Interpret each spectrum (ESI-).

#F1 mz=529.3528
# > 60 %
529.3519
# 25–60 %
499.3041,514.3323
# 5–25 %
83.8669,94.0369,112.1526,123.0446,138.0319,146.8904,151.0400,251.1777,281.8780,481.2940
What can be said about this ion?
Ion formula probably C32H49O6-. CE 27.5.

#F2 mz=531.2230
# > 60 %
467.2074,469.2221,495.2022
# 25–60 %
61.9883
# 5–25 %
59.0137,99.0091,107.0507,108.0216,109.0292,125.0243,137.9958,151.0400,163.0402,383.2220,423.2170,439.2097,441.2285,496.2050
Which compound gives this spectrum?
Ion formula probably C28H35O10-. CE 27.5.
Peak formulas, by exact mass: 59.0137 = C2H3O2-; 99.0091 = C4H3O3-; 107.0507 = C7H7O-; 109.0292 = C6H5O2-; 125.0243 = C6H5O3-; 151.0400 = C8H7O3-; 163.0402 = C9H7O3-; 383.2220 = C24H31O4- loss of C4H4O6; 423.2170 = C26H31O5- loss of C2H4O5; 441.2285 = C26H33O6- loss of C2H2O4; 467.2074 = C27H31O7- loss of CH2O2 + H2O; 469.2221 = C27H33O7- loss of CH2O3; 495.2022 = C28H31O8- loss of 2 H2O

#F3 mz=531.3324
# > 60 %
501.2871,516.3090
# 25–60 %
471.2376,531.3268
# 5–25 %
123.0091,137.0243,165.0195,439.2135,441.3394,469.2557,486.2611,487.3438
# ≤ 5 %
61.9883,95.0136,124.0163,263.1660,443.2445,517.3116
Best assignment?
Formula candidates: C31H47O7- (69% of fragment height). Top candidate: [M-H]- of C31H48O7. Assuming C31H47O7-: fragments: 501.2871 C29H41O7-, 487.3438 C30H47O5-, 443.2445 C26H35O6-, 263.1660 C16H23O3-, 165.0195 C8H5O4-, 137.0243 C7H5O3-, 95.0136 C5H3O2-. CE 27.5.

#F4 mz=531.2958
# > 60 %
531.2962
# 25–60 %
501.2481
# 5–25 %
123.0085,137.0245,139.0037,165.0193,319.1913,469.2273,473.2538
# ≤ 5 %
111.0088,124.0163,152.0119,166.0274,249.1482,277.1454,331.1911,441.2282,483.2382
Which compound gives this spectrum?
Ion formula probably C30H43O8-. CE 27.5.
Structure candidates for C30H44O8 [M-H]-, most likely first: 14% COC1=C(C)C(=O)C(O)=C(CCCCCCCCCCCCCc2c(O)c(OC)c(C)c(OC)c2O)C1=O; 5% COc1c(C)c(OC)c(O)c(CCCCCCCCCCCCCCC2=C(O)C(=O)C(C)=C(O)C2=O)c1O; 81% none of these
Peak formulas, by exact mass: 111.0088 = C5H3O3-; 124.0163 = C6H4O3-•; 137.0245 = C7H5O3-; 165.0193 = C8H5O4-; 277.1454 = C16H21O4-; 319.1913 = C19H27O4-; 331.1911 = C20H27O4-; 441.2282 = C26H33O6- loss of C4H10O2; 473.2538 = C27H37O7- loss of C3H6O; 483.2382 = C28H35O7- loss of C2H8O; 501.2481 = C28H37O8- loss of C2H6; 531.2962 = precursor

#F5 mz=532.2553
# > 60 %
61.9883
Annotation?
Ion formula probably C28H38NO9-. CE 27.5.

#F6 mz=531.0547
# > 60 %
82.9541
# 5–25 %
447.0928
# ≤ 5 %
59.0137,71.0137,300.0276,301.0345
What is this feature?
Formula candidates: C21H20ClO14- (88% of fragment height). CE 27.5.

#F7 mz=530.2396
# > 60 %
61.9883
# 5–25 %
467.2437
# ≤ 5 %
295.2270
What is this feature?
Ion formula probably C28H36NO9-. CE 27.5.

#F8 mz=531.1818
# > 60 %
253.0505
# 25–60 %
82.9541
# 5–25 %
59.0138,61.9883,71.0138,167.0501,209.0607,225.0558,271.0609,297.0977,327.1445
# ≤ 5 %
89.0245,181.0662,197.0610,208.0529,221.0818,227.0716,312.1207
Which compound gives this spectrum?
By mass alone: 71.0138 C3H3O2-, 59.0138 C2H3O2-. CE 27.5.

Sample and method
Study organism: Ardisia japonica
Instrument: Q Exactive
Study: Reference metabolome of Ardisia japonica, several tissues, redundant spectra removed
